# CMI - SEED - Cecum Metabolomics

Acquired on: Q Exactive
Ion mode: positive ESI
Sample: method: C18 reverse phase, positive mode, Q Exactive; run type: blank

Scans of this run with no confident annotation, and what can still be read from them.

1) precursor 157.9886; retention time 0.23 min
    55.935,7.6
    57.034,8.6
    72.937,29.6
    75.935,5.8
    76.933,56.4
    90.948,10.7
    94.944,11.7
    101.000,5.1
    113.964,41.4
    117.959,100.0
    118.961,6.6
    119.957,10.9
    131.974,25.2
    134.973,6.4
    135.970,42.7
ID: Likely inorganic or metal-containing ion.

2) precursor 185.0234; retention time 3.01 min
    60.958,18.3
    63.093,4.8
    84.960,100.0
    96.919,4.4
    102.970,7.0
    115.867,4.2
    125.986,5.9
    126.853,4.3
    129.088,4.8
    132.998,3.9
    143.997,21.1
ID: Likely inorganic or metal-containing ion.

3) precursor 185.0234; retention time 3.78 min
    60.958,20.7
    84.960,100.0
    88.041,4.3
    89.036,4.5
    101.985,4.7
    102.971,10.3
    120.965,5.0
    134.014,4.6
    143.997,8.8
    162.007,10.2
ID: Likely inorganic or metal-containing ion.

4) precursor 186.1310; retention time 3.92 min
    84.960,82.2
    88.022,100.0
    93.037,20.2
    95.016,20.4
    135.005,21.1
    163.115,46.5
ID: Tentative composition C10H20NS+.

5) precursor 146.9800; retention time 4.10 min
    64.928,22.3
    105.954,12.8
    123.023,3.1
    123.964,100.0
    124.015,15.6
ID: Likely inorganic or metal-containing ion. A better scan would help confirm this.

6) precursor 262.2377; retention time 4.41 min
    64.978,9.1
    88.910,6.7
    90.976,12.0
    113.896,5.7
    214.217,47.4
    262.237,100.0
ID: Tentative composition C14H32NO3+.
Peaks: m/z 214.217 C13H28NO+ (loss of CH4O2) | m/z 262.237 C14H32NO3+ (precursor)

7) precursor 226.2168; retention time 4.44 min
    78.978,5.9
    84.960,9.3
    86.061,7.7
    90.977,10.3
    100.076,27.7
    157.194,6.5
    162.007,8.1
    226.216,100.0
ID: Ion formula C14H28NO+; adduct and structure open. A better scan would help confirm this.
Peaks: m/z 86.061 C4H8NO+ | m/z 100.076 C5H10NO+ | m/z 157.194 C11H25+ (loss of C3H3NO) | m/z 226.216 C14H28NO+ (precursor)

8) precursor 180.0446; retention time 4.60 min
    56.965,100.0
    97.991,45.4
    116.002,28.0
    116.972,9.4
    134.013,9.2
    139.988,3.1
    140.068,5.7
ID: Reads as calcium adduct ion (CaC6H10N3O+).
